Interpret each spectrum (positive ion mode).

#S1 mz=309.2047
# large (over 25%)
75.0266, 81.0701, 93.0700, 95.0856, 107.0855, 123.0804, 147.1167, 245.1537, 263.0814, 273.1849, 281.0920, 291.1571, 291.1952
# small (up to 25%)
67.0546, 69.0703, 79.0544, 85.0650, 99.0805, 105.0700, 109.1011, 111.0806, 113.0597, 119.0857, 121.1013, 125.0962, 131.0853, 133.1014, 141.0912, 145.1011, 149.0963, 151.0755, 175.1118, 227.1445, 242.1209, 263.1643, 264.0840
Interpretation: Composition C18H29O4+; not identified further. RT 199 s.
Peak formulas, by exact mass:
  67.0546: C5H7+
  69.0703: C5H9+
  79.0544: C6H7+
  81.0701: C6H9+
  85.0650: C5H9O+
  93.0700: C7H9+
  95.0856: C7H11+
  99.0805: C6H11O+
  105.0700: C8H9+
  107.0855: C8H11+
  109.1011: C8H13+
  111.0806: C7H11O+ (loss of C11H18O3)
  113.0597: C6H9O2+ (loss of C12H20O2)
  119.0857: C9H11+ (loss of C9H18O4)
  123.0804: C8H11O+ (loss of C10H18O3)
  125.0962: C8H13O+ (loss of C10H16O3)
  131.0853: C10H11+ (loss of C8H18O4)
  141.0912: C8H13O2+ (loss of C10H16O2)
  145.1011: C11H13+ (loss of C7H16O4)
  147.1167: C11H15+ (loss of C7H14O4)
  149.0963: C10H13O+ (loss of C8H16O3)
  151.0755: C9H11O2+ (loss of C9H18O2)
  175.1118: C12H15O+ (loss of C6H14O3)
  227.1445: C16H19O+ (loss of C2H10O3)
  245.1537: C16H21O2+ (loss of C2H8O2)
  263.1643: C16H23O3+ (loss of C2H6O)
  273.1849: C18H25O2+ (loss of 2 H2O)
  291.1952: C18H27O3+ (loss of H2O)

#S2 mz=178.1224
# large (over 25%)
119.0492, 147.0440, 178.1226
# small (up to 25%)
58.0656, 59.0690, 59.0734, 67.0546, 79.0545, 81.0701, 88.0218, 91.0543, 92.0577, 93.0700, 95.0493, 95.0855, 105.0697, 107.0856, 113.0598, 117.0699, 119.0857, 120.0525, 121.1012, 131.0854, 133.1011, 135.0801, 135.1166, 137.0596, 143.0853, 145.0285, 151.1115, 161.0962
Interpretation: C11H16NO+; most likely C11H16NO as [M]+. No structure assigned. RT 198 s.
Peak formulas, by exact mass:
  58.0656: C3H8N+ (loss of C8H8O)
  91.0543: C7H7+ (loss of C4H9NO)
  95.0493: C6H7O+ (loss of C5H9N)
  119.0492: C8H7O+ (loss of C3H9N)
  119.0857: C9H11+ (loss of C2H5NO)
  143.0853: C11H11+ (loss of H2O + NH3)
  161.0962: C11H13O+ (loss of NH3)
  178.1226: precursor
Candidates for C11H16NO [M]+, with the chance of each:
  (2-formylphenyl)methyl-trimethylazanium, C[N+](C)(C)Cc1ccccc1C=O, p=31%
  trimethyl(phenacyl)azanium, C[N+](C)(C)CC(=O)c1ccccc1, p=18%
  (3-formylphenyl)methyl-trimethylazanium, C[N+](C)(C)Cc1cccc(C=O)c1, p=11%
  none of these, p=40%

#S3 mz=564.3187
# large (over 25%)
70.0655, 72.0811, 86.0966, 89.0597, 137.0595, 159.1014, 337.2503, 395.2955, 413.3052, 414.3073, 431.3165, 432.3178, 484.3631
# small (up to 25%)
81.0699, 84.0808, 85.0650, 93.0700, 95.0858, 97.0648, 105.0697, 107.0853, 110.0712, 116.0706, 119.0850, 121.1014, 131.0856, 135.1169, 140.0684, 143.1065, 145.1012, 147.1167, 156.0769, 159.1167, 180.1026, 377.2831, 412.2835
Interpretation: Tentative composition C27H50NO9S+. RT 203 s.
Peak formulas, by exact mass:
  81.0699: C6H9+
  85.0650: C5H9O+
  89.0597: C4H9O2+
  93.0700: C7H9+
  95.0858: C7H11+
  97.0648: C6H9O+
  105.0697: C8H9+
  107.0853: C8H11+
  119.0850: C9H11+
  131.0856: C10H11+
  135.1169: C10H15+
  137.0595: C8H9O2+
  143.1065: C8H15O2+
  145.1012: C11H13+
  147.1167: C11H15+
  159.1014: C8H15O3+
  159.1167: C12H15+
  180.1026: C10H14NO2+
  395.2955: C24H43O2S+ (loss of C3H7NO7)
  412.2835: C26H38NO3+ (loss of CH12O6S)
  431.3165: C24H47O4S+ (loss of C3H3NO5)
  484.3631: C27H50NO6+ (loss of SO3)

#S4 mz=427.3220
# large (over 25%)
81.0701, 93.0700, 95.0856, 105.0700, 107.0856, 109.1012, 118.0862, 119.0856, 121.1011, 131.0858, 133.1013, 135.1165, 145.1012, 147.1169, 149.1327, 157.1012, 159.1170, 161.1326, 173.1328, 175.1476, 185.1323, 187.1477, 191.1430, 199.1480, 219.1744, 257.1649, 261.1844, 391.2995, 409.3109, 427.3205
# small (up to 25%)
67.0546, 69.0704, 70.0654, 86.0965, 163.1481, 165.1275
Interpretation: Precursor loses H2O to 409.3109, 2 H2O to 391.2995. By mass alone: 173.1328 C13H17+, 163.1481 C12H19+, 161.1326 C12H17+, 159.1170 C12H15+, 157.1012 C12H13+, 149.1327 C11H17+, 147.1169 C11H15+, 145.1012 C11H13+, 135.1165 C10H15+, 131.0858 C10H11+, 119.0856 C9H11+, 118.0862 C5H12NO2+, 109.1012 C8H13+, 107.0856 C8H11+, 105.0700 C8H9+, 95.0856 C7H11+, 93.0700 C7H9+, 86.0965 C5H12N+, 81.0701 C6H9+, 70.0654 C4H8N+, 69.0704 C5H9+, 67.0546 C5H7+. Commonly read as 86.0965 (leucine or isoleucine immonium), 70.0654 (proline immonium), though other structures fit. RT 205 s.

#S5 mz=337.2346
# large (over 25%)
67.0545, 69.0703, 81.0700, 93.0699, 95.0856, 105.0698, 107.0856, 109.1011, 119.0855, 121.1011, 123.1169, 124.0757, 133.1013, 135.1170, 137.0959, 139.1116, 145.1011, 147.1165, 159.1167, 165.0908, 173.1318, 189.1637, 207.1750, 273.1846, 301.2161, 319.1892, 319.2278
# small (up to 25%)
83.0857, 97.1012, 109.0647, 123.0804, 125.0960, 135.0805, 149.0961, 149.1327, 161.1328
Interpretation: By mass alone: 173.1318 C13H17+, 135.1170 C10H15+, 123.1169 C9H15+, 119.0855 C9H11+, 109.1011 C8H13+, 107.0856 C8H11+, 105.0698 C8H9+, 97.1012 C7H13+, 95.0856 C7H11+, 93.0699 C7H9+, 83.0857 C6H11+, 81.0700 C6H9+, 69.0703 C5H9+, 67.0545 C5H7+. RT 199 s.

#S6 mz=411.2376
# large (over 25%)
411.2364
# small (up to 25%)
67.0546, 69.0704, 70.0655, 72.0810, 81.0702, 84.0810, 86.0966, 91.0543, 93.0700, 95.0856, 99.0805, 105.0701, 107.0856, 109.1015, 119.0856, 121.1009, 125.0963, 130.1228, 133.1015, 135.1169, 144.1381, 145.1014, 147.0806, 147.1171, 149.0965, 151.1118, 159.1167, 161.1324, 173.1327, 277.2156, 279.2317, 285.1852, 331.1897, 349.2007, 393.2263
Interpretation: Ranked ion formulas (unconfirmed): C23H31N4O3+ (100% of fragment height). Precursor loses H2O to 393.2263. By mass alone: 173.1327 C13H17+, 161.1324 C12H17+, 159.1167 C12H15+, 149.0965 C10H13O+, 147.1171 C11H15+, 145.1014 C11H13+, 135.1169 C10H15+, 119.0856 C9H11+, 109.1015 C8H13+, 107.0856 C8H11+, 105.0701 C8H9+, 95.0856 C7H11+, 93.0700 C7H9+, 91.0543 C7H7+, 86.0966 C5H12N+, 84.0810 C5H10N+, 81.0702 C6H9+, 72.0810 C4H10N+, 70.0655 C4H8N+, 69.0704 C5H9+, 67.0546 C5H7+. Commonly read as 91.0543 (benzyl or tropylium), 86.0966 (leucine or isoleucine immonium), 84.0810 (lysine or pipecolate immonium), though other structures fit. RT 198 s.

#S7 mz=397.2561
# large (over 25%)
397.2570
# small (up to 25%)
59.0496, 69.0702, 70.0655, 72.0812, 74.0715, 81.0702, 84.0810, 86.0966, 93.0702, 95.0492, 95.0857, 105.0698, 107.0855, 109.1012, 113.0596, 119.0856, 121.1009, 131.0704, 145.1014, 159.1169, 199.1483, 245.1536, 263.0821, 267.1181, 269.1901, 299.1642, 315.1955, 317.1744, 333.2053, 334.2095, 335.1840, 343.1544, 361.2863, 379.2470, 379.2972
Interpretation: Precursor loses H2O to 379.2470. By mass alone: 159.1169 C12H15+, 145.1014 C11H13+, 119.0856 C9H11+, 109.1012 C8H13+, 107.0855 C8H11+, 105.0698 C8H9+, 95.0857 C7H11+, 93.0702 C7H9+, 86.0966 C5H12N+, 84.0810 C5H10N+, 81.0702 C6H9+, 74.0715 C2H8N3+, 72.0812 C4H10N+, 70.0655 C4H8N+, 69.0702 C5H9+, 59.0496 C3H7O+. Commonly read as 86.0966 (leucine or isoleucine immonium), 84.0810 (lysine or pipecolate immonium), 70.0655 (proline immonium), though other structures fit. RT 198 s.

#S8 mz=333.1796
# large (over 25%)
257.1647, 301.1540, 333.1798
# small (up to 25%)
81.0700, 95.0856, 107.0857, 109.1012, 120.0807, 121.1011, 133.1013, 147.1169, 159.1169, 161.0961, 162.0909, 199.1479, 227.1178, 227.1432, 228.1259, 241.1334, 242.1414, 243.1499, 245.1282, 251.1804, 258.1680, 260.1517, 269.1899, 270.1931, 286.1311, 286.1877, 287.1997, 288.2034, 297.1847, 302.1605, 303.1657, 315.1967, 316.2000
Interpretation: C18H25N2O4+; most likely C18H24N2O4 as [M+H]+. No structure assigned. RT 200 s.
Peak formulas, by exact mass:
  81.0700: C6H9+
  95.0856: C7H11+
  107.0857: C8H11+
  109.1012: C8H13+
  120.0807: C8H10N+
  162.0909: C10H12NO+ (loss of C8H13NO3)
  199.1479: C15H19+ (loss of C3H6N2O4)
  243.1499: C15H19N2O+ (loss of C3H6O3)
  245.1282: C14H17N2O2+ (loss of C4H8O2)
  257.1647: C16H21N2O+ (loss of C2H4O3)
  301.1540: C17H21N2O3+ (loss of CH4O)
  333.1798: precursor

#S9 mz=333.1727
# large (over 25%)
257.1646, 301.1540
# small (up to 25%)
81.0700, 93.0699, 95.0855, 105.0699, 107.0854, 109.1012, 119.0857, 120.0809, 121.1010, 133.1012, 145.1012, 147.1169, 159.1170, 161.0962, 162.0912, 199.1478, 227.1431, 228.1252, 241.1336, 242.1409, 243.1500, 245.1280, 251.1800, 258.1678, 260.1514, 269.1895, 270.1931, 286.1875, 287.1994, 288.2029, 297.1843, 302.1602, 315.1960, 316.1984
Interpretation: Likely calcium adduct ion: CaC16H30O3Na+. RT 201 s.

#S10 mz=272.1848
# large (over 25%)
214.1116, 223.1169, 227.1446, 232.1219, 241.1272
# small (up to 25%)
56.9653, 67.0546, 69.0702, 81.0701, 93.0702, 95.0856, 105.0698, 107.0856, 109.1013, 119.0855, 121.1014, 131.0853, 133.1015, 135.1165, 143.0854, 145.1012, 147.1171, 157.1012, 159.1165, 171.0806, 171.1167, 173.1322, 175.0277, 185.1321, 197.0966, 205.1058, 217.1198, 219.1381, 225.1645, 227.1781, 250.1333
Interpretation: C14H26NO4+; most likely C14H22O4 as [M+NH4]+. No structure assigned. Much of the strong signal is not assigned to this ion. RT 201 s.

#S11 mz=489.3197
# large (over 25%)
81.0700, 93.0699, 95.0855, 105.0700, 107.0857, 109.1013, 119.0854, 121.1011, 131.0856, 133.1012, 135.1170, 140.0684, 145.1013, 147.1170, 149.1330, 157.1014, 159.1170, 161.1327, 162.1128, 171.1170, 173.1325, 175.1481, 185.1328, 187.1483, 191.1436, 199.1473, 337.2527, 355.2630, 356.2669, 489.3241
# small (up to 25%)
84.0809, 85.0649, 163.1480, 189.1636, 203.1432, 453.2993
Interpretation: Precursor loses 2 H2O to 453.2993. By mass alone: 173.1325 C13H17+, 171.1170 C13H15+, 163.1480 C12H19+, 162.1128 C7H16NO3+, 161.1327 C12H17+, 159.1170 C12H15+, 157.1014 C12H13+, 149.1330 C11H17+, 147.1170 C11H15+, 145.1013 C11H13+, 135.1170 C10H15+, 131.0856 C10H11+, 119.0854 C9H11+, 109.1013 C8H13+, 107.0857 C8H11+, 105.0700 C8H9+, 95.0855 C7H11+, 93.0699 C7H9+, 84.0809 C5H10N+, 81.0700 C6H9+. Commonly read as 84.0809 (lysine or pipecolate immonium), though other structures fit. RT 203 s.

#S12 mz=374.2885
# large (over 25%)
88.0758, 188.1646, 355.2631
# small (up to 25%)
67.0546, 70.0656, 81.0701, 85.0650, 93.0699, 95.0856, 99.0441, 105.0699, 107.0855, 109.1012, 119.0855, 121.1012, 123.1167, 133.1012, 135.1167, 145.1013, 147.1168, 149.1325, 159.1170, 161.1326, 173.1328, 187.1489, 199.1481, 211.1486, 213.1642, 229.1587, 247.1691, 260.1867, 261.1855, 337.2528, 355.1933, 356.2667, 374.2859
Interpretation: Ranked ion formulas (unconfirmed): C20H40NO5+ (79% of fragment height). By mass alone: 161.1326 C12H17+, 159.1170 C12H15+, 147.1168 C11H15+, 145.1013 C11H13+, 135.1167 C10H15+, 123.1167 C9H15+, 119.0855 C9H11+, 109.1012 C8H13+, 107.0855 C8H11+, 105.0699 C8H9+, 95.0856 C7H11+, 93.0699 C7H9+, 88.0758 C4H10NO+, 81.0701 C6H9+, 70.0656 C4H8N+, 67.0546 C5H7+. RT 202 s.

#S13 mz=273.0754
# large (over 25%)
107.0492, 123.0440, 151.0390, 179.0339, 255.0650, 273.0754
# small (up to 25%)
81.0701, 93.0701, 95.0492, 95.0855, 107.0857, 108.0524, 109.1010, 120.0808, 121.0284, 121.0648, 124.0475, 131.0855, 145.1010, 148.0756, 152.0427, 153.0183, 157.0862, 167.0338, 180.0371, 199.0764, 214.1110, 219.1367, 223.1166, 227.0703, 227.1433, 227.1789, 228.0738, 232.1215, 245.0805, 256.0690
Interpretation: Tentatively BIDD:ER0071, O=C1c2c(O)cc(O)cc2OCC1c1ccc(O)cc1 (C15H12O5, [M+H]+). RT 204 s.
Peak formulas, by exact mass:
  95.0492: C6H7O+ (loss of C9H6O4)
  107.0492: C7H7O+ (loss of C8H6O4)
  123.0440: C7H7O2+ (loss of C8H6O3)
  151.0390: C8H7O3+ (loss of C7H6O2)
  153.0183: C7H5O4+ (loss of C8H8O)
  179.0339: C9H7O4+ (loss of C6H6O)
  227.0703: C14H11O3+ (loss of CH2O2)
  245.0805: C14H13O4+ (loss of CO)
  255.0650: C15H11O4+ (loss of H2O)
  273.0754: precursor
Candidates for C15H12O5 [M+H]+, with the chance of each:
  BIDD:ER0071, O=C1c2c(O)cc(O)cc2OCC1c1ccc(O)cc1, p=51%
  6-Hydroxydihydrodaidzein, O=C1c2cc(O)c(O)cc2OCC1c1ccc(O)cc1, p=18%
  8-Hydroxydihydrodaidzein, O=C1c2ccc(O)c(O)c2OCC1c1ccc(O)cc1, p=5%
  7,8-dihydroxy-3-(4-hydroxyphenyl)-3,4-dihydrochromen-2-one, O=C1Oc2c(ccc(O)c2O)CC1c1ccc(O)cc1, p=4%
  none of these, p=22%

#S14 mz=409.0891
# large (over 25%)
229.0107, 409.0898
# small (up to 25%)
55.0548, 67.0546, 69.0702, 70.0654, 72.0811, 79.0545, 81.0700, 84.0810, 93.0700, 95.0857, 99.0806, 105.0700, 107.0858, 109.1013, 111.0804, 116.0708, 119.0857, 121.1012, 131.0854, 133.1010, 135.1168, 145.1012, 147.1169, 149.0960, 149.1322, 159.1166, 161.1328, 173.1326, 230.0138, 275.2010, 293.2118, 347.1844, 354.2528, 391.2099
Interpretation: Tentative composition C20H18NaO8+. RT 200 s.
Peak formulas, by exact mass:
  55.0548: C4H7+
  67.0546: C5H7+
  69.0702: C5H9+
  79.0545: C6H7+
  81.0700: C6H9+
  93.0700: C7H9+
  95.0857: C7H11+
  99.0806: C6H11O+
  105.0700: C8H9+
  107.0858: C8H11+
  109.1013: C8H13+
  111.0804: C7H11O+
  119.0857: C9H11+
  131.0854: C10H11+
  145.1012: C11H13+
  149.0960: C10H13O+
  159.1166: C12H15+
  229.0107: C10H6NaO5+ (loss of C10H12O3)
  409.0898: precursor

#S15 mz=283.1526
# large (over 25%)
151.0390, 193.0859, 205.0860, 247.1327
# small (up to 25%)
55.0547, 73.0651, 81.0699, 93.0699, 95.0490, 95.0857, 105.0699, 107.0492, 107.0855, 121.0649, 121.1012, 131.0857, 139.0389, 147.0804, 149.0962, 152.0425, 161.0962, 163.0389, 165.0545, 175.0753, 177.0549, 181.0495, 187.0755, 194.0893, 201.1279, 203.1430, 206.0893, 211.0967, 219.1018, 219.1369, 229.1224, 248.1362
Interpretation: C15H23O5+; most likely C15H22O5 as [M+H]+. No structure assigned. RT 199 s.
Peak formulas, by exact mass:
  107.0492: C7H7O+ (loss of C8H16O4)
  139.0389: C7H7O3+ (loss of C8H16O2)
  149.0962: C10H13O+ (loss of C5H10O4)
  151.0390: C8H7O3+ (loss of C7H16O2)
  161.0962: C11H13O+ (loss of C4H10O4)
  165.0545: C9H9O3+ (loss of C6H14O2)
  181.0495: C9H9O4+ (loss of C6H14O)
  193.0859: C11H13O3+ (loss of C4H10O2)
  203.1430: C14H19O+ (loss of CH4O4)
  205.0860: C12H13O3+ (loss of C3H10O2)
  219.1018: C13H15O3+ (loss of C2H8O2)
  247.1327: C15H19O3+ (loss of 2 H2O)

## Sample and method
Species: Mus musculus
Acquired on: Q Exactive
Preparation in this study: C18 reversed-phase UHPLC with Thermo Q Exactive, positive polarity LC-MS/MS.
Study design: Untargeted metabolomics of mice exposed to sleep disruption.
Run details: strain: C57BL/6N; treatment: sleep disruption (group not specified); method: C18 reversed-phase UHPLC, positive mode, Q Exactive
Project: ONR MouseStudy
Keywords: Sleep disruption
